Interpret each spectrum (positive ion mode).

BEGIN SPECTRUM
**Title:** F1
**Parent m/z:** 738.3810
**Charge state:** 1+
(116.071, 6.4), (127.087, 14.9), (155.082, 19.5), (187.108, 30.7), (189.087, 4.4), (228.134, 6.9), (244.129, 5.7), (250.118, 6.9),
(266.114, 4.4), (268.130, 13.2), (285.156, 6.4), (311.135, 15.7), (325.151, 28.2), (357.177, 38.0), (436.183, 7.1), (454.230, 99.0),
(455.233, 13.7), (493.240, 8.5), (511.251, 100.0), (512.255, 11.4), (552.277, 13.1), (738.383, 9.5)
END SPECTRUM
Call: Low-mass fragments fit 155.082 C7H11N2O2+, 127.087 C6H11N2O+, 116.071 C5H10NO2+. Observed at 88 s.

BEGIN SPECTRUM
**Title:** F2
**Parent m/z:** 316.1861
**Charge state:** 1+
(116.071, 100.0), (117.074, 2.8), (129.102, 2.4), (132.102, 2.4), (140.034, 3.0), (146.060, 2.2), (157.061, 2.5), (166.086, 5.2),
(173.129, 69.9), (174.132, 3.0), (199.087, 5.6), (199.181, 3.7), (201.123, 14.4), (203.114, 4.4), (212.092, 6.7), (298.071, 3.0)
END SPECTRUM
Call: Main product ions: 212.092 C10H14NO4+, 201.123 C9H17N2O3+, 199.087 C12H11N2O+, 173.129 C8H17N2O2+, 166.086 C9H12NO2+, 116.071 C5H10NO2+. Tentatively Leu-Ser-Pro, CC(C)CC(N)C(=O)NC(CO)C(=O)N1CCCC1C(=O)O or a related isomer (C14H25N3O5, [M+H]+). Class: Carboxylic acids and derivatives. Observed at 89 s.

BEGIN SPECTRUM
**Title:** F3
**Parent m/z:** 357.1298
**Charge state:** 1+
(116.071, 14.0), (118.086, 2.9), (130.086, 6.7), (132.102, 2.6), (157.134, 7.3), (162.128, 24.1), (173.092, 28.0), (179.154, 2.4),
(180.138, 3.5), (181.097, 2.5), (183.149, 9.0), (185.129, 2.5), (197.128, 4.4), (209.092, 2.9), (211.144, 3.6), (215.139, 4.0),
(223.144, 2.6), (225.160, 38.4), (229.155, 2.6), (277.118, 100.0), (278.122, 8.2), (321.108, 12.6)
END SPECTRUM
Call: Mass differences fit 2 H2O to 321.108. Candidate ion formulas, none certain: C15H21N2O8+ 0.74. The first would be C15H20N2O8 as [M+H]+. Assuming C15H21N2O8+: fragments: 321.108 C15H17N2O6+, 277.118 C14H17N2O4+, 225.160 C12H21N2O2+, 173.092 C7H13N2O3+, 162.128 C11H16N+, 116.071 C5H10NO2+. Observed at 87 s.

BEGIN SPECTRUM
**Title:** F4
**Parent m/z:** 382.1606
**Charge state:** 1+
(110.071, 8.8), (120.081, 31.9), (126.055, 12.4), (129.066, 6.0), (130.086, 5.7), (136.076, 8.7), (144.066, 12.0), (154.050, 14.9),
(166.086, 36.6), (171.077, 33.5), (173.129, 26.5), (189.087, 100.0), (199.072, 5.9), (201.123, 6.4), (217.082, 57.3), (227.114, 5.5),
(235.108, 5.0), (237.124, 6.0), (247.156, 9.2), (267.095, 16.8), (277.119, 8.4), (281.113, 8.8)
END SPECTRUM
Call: Main product ions: 217.082 C8H13N2O5+, 189.087 C7H13N2O4+, 166.086 C9H12NO2+. Likely Ser-Glu-Phe, NC(CO)C(=O)NC(CCC(=O)O)C(=O)NC(Cc1ccccc1)C(=O)O or a close isomer (C17H23N3O7, [M+H]+). Observed at 90 s.
Candidates for C17H23N3O7 [M+H]+, with the chance of each: 71% Ser-Glu-Phe, NC(CO)C(=O)NC(CCC(=O)O)C(=O)NC(Cc1ccccc1)C(=O)O | 29% other

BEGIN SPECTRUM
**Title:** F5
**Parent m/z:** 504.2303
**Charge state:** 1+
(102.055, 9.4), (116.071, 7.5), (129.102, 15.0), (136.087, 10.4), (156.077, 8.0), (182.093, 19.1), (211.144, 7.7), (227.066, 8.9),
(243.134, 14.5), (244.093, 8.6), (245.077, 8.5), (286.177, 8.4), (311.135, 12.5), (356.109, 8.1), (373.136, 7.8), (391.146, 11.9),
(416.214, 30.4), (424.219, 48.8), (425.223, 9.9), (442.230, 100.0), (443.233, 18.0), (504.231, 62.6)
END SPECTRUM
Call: Low-mass fragments fit 156.077 C6H10N3O2+, 136.087 C7H10N3+, 102.055 C4H8NO2+. Candidate ion formulas, none certain: C20H34N5O10+ 0.31. Observed at 79 s.

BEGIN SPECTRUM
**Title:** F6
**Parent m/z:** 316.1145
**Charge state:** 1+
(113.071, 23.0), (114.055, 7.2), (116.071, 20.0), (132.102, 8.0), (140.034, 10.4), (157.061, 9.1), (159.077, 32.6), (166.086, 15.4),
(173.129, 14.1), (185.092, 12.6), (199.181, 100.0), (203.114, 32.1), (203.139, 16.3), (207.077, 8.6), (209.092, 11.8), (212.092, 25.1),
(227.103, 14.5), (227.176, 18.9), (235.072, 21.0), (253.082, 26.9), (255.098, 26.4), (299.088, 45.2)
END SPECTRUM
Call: Mass differences fit NH3 to 299.088. Fragment formulas: 299.088 C12H15N2O7+, 159.077 C6H11N2O3+. Ion C12H18N3O7+, likely [M+H]+ of C12H17N3O7; structure open. Class: Carboxylic acids and derivatives. Observed at 83 s.

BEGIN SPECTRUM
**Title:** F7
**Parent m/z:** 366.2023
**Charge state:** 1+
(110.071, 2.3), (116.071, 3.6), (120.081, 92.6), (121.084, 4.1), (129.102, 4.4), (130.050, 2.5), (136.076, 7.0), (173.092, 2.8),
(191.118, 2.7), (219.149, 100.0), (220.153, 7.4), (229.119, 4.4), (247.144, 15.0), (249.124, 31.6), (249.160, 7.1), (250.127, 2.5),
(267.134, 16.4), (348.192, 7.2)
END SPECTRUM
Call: Peaks explained: 249.124 C13H17N2O3+, 219.149 C13H19N2O+. Ion C18H28N3O5+, likely [M+H]+ of C18H27N3O5; structure open. Class: Polypeptides. Observed at 93 s.
Candidates for C18H27N3O5 [M+H]+, with the chance of each: 30% Val-Phe-Thr, CC(C)C(N)C(=O)NC(Cc1ccccc1)C(=O)NC(C(=O)O)C(C)O | 3% Phe-Val-Thr, CC(C)C(NC(=O)C(N)Cc1ccccc1)C(=O)NC(C(=O)O)C(C)O | 67% other

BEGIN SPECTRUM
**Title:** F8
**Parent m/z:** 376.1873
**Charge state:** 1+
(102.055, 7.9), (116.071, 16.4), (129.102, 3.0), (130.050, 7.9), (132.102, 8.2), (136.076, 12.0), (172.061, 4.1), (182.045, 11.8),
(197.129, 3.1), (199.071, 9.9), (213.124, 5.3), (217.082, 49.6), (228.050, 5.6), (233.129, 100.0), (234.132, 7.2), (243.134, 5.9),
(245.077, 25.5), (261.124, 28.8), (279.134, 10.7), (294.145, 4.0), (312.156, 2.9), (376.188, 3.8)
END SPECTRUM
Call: Best ion formula, uncertain: C19H26N3O5+. A better scan would help confirm this. Observed at 76 s.

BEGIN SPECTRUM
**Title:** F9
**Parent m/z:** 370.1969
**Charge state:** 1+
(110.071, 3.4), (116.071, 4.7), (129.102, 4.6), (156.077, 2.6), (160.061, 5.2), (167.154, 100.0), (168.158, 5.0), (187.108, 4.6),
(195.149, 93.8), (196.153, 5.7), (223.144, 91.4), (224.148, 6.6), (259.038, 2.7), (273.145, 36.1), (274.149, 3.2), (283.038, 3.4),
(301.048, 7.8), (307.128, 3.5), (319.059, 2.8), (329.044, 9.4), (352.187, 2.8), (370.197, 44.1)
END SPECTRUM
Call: Assigned ions: 273.145 C12H21N2O5+, 223.144 C12H19N2O2+, 195.149 C11H19N2O+, 167.154 C10H19N2+. Ion C17H28N3O6+, likely [M+H]+ of C17H27N3O6; structure open. Observed at 84 s.

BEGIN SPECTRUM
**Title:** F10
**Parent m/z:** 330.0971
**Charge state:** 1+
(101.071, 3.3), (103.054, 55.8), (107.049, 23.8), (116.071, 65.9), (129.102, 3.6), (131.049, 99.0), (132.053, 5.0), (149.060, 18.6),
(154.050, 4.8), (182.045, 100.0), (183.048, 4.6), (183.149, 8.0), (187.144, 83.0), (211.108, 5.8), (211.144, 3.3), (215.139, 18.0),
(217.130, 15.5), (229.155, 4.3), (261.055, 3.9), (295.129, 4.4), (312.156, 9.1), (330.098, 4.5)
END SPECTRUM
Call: Best ion formula, uncertain: C17H16NO6+. Observed at 90 s.

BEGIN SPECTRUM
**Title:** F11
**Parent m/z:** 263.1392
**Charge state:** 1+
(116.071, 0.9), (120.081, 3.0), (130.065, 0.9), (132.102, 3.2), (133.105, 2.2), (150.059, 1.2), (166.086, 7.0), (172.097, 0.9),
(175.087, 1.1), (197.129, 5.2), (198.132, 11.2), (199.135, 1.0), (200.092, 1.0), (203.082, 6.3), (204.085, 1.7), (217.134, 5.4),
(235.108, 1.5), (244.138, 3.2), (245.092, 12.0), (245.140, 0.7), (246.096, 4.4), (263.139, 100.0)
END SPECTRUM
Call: Mass differences fit C2H4 to 235.108, CH2O2 to 217.134. Main product ions: 235.108 C12H15N2O3+, 217.134 C13H17N2O+, 203.082 C11H11N2O2+, 197.129 C10H17N2O2+, 166.086 C9H12NO2+, 132.102 C6H14NO2+. Best ion formula, uncertain: C14H19N2O3+. Observed at 80 s.

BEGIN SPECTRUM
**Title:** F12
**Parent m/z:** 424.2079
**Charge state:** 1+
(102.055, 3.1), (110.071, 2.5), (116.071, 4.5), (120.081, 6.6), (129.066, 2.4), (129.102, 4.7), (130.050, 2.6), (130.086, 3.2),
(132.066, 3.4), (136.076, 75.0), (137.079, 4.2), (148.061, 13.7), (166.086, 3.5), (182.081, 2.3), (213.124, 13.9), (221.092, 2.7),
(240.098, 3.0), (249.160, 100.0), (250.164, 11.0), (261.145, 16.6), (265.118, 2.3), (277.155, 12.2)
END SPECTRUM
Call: Peaks explained: 261.145 C11H21N2O5+, 249.160 C14H21N2O2+, 213.124 C10H17N2O3+, 136.076 C8H10NO+. Tentatively Leu-Tyr-Glu, CC(C)CC(N)C(=O)NC(Cc1ccc(O)cc1)C(=O)NC(CCC(=O)O)C(=O)O or a related isomer (C20H29N3O7, [M+H]+). Class: Polypeptides. Observed at 85 s.
Candidates for C20H29N3O7 [M+H]+, with the chance of each: 10% Tyr-Leu-Glu, CC(C)CC(NC(=O)C(N)Cc1ccc(O)cc1)C(=O)NC(CCC(=O)O)C(=O)O | 4% Leu-Tyr-Glu, CC(C)CC(N)C(=O)NC(Cc1ccc(O)cc1)C(=O)NC(CCC(=O)O)C(=O)O | 86% other

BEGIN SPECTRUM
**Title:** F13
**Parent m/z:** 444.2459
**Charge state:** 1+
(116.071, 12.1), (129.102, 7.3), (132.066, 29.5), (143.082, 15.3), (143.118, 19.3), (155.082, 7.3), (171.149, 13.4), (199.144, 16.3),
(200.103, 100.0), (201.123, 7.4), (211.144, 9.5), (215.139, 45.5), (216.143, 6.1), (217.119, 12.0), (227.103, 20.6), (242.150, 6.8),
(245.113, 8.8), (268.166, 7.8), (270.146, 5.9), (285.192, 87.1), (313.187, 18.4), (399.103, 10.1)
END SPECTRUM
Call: Best ion formula, uncertain: C19H34N5O7+. This spectrum alone may not be enough to confirm it. Observed at 82 s.

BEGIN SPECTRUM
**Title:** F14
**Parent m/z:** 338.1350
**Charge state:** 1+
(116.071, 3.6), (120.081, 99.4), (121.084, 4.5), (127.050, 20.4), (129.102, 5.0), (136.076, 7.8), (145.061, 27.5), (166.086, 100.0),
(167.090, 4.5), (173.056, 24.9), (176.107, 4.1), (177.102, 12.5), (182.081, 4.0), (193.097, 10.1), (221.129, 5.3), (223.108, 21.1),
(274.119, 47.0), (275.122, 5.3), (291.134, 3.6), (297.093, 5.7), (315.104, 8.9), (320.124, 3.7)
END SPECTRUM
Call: Mass differences fit CH2O2 + H2O to 274.119. Fragment formulas: 274.119 C14H16N3O3+, 173.056 C6H9N2O4+, 166.086 C9H12NO2+, 145.061 C5H9N2O3+. Tentatively Asp-Gly-Phe, NC(CC(=O)O)C(=O)NCC(=O)NC(Cc1ccccc1)C(=O)O or a related isomer (C15H19N3O6, [M+H]+). Observed at 82 s.
Candidates for C15H19N3O6 [M+H]+, with the chance of each: 63% Asp-Gly-Phe, NC(CC(=O)O)C(=O)NCC(=O)NC(Cc1ccccc1)C(=O)O | 37% other

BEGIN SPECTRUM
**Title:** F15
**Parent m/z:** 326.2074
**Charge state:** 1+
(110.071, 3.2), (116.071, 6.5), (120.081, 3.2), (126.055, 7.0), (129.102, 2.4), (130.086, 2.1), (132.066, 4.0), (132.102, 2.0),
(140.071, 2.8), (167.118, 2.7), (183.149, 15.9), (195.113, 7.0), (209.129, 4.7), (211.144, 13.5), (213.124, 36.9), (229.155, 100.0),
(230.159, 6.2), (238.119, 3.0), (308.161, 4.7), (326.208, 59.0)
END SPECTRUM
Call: Main product ions: 229.155 C11H21N2O3+, 213.124 C10H17N2O3+, 211.144 C11H19N2O2+, 183.149 C10H19N2O+. Tentatively Pro-Pro-Ile, CCC(C)C(NC(=O)C1CCCN1C(=O)C1CCCN1)C(=O)O or a related isomer (C16H27N3O4, [M+H]+). Class: Polypeptides. Observed at 90 s.
Candidates for C16H27N3O4 [M+H]+, with the chance of each: 20% Pro-Ile-Pro, CCC(C)C(NC(=O)C1CCCN1)C(=O)N1CCCC1C(=O)O | 11% Pro-Pro-Ile, CCC(C)C(NC(=O)C1CCCN1C(=O)C1CCCN1)C(=O)O | 8% Pro-Leu-Pro, CC(C)CC(NC(=O)C1CCCN1)C(=O)N1CCCC1C(=O)O | 5% Pro-Pro-Leu, CC(C)CC(NC(=O)C1CCCN1C(=O)C1CCCN1)C(=O)O | 56% other

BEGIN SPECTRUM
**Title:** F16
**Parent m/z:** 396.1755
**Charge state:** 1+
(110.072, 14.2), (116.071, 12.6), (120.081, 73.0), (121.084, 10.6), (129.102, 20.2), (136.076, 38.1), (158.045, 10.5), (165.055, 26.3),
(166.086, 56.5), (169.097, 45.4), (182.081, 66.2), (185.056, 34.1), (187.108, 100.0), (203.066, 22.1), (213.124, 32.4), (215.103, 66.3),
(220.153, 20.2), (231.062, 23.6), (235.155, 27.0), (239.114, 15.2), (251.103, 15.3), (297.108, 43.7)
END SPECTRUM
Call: Low-mass fragments fit 169.097 C8H13N2O2+, 136.076 C8H10NO+, 110.072 C5H8N3+. Observed at 84 s.

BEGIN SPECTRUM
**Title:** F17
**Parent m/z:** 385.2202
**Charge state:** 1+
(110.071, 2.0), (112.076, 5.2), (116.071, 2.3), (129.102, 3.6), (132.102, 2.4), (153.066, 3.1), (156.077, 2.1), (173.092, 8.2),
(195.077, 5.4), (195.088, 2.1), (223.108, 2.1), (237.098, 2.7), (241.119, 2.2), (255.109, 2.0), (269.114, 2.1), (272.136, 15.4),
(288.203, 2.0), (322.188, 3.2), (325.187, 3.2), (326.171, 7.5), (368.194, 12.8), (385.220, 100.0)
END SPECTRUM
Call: Mass differences fit NH3 to 368.194. Low-mass fragments fit 173.092 C7H13N2O3+, 153.066 C7H9N2O2+, 112.076 C6H10NO+. Candidate ion formulas, none certain: C16H29N6O5+ 0.66. The first would be C16H28N6O5 as [M+H]+. Observed at 78 s.

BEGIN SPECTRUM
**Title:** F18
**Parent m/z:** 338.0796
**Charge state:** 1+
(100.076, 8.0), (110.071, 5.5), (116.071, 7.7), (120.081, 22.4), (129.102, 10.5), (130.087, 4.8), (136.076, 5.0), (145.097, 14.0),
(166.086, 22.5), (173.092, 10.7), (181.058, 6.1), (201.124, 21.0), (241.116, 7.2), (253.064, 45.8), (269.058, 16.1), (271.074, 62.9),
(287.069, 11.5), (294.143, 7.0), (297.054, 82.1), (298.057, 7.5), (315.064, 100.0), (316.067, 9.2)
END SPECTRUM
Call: Low-mass fragments fit 173.092 C7H13N2O3+, 116.071 C5H10NO2+, 100.076 C5H10NO+. Observed at 92 s.

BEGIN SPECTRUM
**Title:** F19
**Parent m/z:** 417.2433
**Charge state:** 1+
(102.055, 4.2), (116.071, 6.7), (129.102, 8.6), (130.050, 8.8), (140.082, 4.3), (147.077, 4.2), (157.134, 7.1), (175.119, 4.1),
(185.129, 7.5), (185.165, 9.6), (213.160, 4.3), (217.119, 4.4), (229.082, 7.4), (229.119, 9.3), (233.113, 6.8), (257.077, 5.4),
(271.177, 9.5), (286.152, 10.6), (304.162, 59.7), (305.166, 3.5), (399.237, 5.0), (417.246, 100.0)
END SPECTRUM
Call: Low-mass fragments fit 157.134 C8H17N2O+, 130.050 C5H8NO3+, 116.071 C5H10NO2+. Observed at 81 s.

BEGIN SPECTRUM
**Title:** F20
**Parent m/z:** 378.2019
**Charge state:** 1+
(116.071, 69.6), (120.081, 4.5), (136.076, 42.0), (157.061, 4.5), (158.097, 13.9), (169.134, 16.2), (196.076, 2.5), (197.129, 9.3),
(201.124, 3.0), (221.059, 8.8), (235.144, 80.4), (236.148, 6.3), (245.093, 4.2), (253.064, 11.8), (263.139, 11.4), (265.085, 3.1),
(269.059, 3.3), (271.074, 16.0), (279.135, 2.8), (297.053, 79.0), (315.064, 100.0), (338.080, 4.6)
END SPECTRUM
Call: Peaks explained: 235.144 C13H19N2O2+, 169.134 C9H17N2O+, 136.076 C8H10NO+, 116.071 C5H10NO2+. Ion C19H28N3O5+, likely [M+H]+ of C19H27N3O5; structure open. Class: Carboxylic acids and derivatives. Observed at 92 s.
Candidates for C19H27N3O5 [M+H]+, with the chance of each: 47% Tyr-Val-Pro, CC(C)C(NC(=O)C(N)Cc1ccc(O)cc1)C(=O)N1CCCC1C(=O)O | 12% Val-Tyr-Pro, CC(C)C(N)C(=O)NC(Cc1ccc(O)cc1)C(=O)N1CCCC1C(=O)O | 41% other

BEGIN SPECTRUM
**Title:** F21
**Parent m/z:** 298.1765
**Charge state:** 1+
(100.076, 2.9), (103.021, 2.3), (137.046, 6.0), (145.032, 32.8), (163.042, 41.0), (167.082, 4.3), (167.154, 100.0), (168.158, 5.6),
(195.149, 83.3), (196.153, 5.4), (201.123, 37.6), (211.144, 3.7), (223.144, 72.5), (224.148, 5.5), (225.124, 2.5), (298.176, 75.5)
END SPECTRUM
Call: Mass differences fit C2H5NO2 to 223.144. Assigned ions: 223.144 C12H19N2O2+, 201.123 C9H17N2O3+, 195.149 C11H19N2O+, 167.154 C10H19N2+. Best ion formula, uncertain: C14H24N3O4+. Observed at 86 s.

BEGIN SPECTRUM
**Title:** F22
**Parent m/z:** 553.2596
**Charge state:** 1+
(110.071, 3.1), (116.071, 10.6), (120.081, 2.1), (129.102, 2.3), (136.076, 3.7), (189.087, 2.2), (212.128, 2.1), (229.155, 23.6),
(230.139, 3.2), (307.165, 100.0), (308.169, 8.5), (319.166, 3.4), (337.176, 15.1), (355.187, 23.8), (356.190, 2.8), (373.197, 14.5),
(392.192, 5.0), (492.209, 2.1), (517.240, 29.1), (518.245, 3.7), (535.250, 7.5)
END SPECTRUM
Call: Mass differences fit 2 H2O to 517.240, C6H12O6 to 373.197, C12H20O10 to 229.155. Fragments: 535.250 C23H39N2O12+, 517.240 C23H37N2O11+, 373.197 C17H29N2O7+, 355.187 C17H27N2O6+, 229.155 C11H21N2O3+, 116.071 C5H10NO2+. Best ion formula, uncertain: C23H41N2O13+. Observed at 85 s.

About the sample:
Organism: Streptomyces sp. YR375
MS platform: Q Exactive
Study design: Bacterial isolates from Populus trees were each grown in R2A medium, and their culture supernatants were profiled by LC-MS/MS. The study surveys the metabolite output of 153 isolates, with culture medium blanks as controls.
Material: culture supernatant
Extract: methanol-water (1:1)
Strain: Streptomyces sp. YR375
Medium: R2A
Method: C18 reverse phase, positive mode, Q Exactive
Study: Populus trees 153 microbial isolates
